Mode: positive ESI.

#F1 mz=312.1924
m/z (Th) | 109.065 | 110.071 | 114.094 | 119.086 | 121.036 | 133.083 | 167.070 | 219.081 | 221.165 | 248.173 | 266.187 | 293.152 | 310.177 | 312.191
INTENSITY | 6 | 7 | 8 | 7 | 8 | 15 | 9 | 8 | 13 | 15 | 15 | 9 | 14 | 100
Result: Ion formula probably C15H26N3O4+. A better scan would help confirm this. Eluted at 2.0 min.

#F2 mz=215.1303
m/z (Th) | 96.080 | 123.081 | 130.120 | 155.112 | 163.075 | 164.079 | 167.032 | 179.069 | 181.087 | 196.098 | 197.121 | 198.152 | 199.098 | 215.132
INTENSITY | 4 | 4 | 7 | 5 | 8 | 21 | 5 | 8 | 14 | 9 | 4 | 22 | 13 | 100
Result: Fragments with one fitting formula: 123.081 C8H11O+. No formula scored well. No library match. Eluted at 2.3 min.

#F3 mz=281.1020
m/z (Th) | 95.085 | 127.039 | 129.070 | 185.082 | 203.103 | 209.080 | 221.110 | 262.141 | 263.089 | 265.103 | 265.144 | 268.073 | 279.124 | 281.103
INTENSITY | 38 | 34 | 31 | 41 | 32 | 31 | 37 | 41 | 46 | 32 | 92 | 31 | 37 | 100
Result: The ion is C14H17O6+. A better scan would help confirm this. Eluted at 2.4 min.

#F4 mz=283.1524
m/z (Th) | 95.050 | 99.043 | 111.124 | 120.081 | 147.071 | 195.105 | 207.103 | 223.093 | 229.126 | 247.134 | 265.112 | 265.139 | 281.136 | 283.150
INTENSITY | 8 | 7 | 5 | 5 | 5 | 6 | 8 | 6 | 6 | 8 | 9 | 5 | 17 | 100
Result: Fragments with one fitting formula: 120.081 C8H10N+, 95.050 C6H7O+. Possible markers: 120.081 (phenylalanine immonium). No formula scored well. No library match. Eluted at 2.2 min.

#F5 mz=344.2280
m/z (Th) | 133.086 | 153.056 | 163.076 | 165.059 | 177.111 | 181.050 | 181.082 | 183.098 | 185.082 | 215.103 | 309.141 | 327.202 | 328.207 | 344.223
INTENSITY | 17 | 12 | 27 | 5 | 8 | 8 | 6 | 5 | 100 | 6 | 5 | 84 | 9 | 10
ann | C6H13O3+ (*CCOCCOCCO) | C8H9O3+ | C10H11O2+ | - | C8H17O4+ (*CCOCCOCCOCCO) | - | - | - | C9H13O4+ | - | - | C14H31O8+ | - | -
Result: [M+NH4]+ of C14H30O8, probably heptaethylene glycol, OCCOCCOCCOCCOCCOCCOCCO. A better scan would help confirm this. Estimated probability 0.88. Eluted at 2.3 min.
Possible structures for C14H30O8 [M+NH4]+ (probability): 0.88 heptaethylene glycol, OCCOCCOCCOCCOCCOCCOCCO; 0.12 other

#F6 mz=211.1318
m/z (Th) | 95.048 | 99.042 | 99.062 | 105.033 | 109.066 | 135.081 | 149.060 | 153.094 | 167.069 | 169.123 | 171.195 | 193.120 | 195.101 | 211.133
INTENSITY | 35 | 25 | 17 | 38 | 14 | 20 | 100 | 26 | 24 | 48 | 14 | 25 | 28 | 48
ann | C6H7O+ | - | - | C7H5O+ | C7H9O+ | C9H11O+ | C9H9O2+ | - | C9H11O3+ | C10H17O2+ | - | - | C11H15O3+ | C12H19O3+ (precursor)
Result: Ion formula probably C12H19O3+. Estimated probability 0.84. Eluted at 2.2 min.

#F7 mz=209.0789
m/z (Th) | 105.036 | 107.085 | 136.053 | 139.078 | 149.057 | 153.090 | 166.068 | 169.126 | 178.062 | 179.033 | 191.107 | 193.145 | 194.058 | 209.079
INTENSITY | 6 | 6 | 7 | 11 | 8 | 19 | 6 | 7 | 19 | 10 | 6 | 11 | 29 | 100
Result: Ion formula probably C11H13O4+. A better scan would help confirm this. Eluted at 2.3 min.

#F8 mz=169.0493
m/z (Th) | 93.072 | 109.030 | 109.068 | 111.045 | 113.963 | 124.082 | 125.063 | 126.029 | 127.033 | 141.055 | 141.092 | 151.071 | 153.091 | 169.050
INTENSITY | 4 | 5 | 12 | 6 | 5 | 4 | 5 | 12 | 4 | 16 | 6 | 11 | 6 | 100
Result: C8H9O4+; most likely C8H8O4 as [M+H]+. No structure assigned. Eluted at 2.1 min.

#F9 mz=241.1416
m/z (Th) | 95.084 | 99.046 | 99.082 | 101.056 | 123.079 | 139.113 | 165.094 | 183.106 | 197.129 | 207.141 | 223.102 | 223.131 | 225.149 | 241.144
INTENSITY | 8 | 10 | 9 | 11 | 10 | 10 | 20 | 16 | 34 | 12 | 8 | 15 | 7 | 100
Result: Ion formula probably C13H21O4+. A better scan would help confirm this. Eluted at 2.2 min.

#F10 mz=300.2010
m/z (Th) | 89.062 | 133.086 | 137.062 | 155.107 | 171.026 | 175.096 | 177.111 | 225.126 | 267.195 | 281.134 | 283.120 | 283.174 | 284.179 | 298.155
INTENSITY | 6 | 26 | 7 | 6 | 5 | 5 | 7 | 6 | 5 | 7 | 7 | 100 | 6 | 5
ann | - | C6H13O3+ | - | C9H15O2+ | - | - | - | - | - | - | - | C12H27O7+ | - | -
Result: Ion formula probably C12H30NO7+. This ion alone may not settle the call. Estimated probability 0.71. Eluted at 2.1 min.

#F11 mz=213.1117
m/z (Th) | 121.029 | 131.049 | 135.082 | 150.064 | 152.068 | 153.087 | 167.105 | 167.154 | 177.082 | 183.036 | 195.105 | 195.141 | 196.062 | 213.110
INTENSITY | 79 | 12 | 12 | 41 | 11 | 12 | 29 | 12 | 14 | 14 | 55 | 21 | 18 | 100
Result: Ion formula probably C11H17O4+. Much of the strong signal is not assigned to this ion. Eluted at 2.0 min.

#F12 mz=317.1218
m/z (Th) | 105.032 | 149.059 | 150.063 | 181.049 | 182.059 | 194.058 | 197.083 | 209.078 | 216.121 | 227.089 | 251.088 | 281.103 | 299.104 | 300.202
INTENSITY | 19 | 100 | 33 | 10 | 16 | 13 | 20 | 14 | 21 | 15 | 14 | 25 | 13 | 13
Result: Ion formula probably C14H21O8+. A better scan would help confirm this. Eluted at 2.0 min.

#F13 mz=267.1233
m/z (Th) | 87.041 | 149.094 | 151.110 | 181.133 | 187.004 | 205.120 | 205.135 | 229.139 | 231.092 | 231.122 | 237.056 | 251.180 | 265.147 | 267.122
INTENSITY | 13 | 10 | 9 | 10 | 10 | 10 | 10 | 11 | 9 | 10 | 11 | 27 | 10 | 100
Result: No formula scored well. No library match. Eluted at 2.0 min.

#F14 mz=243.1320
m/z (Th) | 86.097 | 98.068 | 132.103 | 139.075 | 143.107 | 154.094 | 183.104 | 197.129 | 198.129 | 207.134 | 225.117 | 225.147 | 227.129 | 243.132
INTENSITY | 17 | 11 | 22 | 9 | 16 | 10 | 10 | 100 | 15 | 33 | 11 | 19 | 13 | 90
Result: The ion is C11H19N2O4+. A better scan would help confirm this. Eluted at 2.3 min.

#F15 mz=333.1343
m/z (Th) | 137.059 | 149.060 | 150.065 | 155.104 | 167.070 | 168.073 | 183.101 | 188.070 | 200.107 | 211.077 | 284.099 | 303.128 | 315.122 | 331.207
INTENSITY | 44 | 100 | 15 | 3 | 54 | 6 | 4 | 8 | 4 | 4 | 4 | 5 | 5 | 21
ann | C8H9O2+ | C9H9O2+ | - | - | C9H11O3+ | - | - | - | - | - | - | - | C18H19O5+ | -
Result: Ion formula probably C18H21O6+. A better scan would help confirm this. Estimated probability 0.90. Eluted at 2.3 min.

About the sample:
Organism listed for the study: Homo sapiens
Acquired on: maXis
Study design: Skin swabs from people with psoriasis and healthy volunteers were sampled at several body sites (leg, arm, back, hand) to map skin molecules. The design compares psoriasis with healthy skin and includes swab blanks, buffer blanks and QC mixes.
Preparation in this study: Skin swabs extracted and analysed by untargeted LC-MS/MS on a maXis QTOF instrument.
Dataset: Skin psoriasis molecular cartography study - full data - Subject 1-22
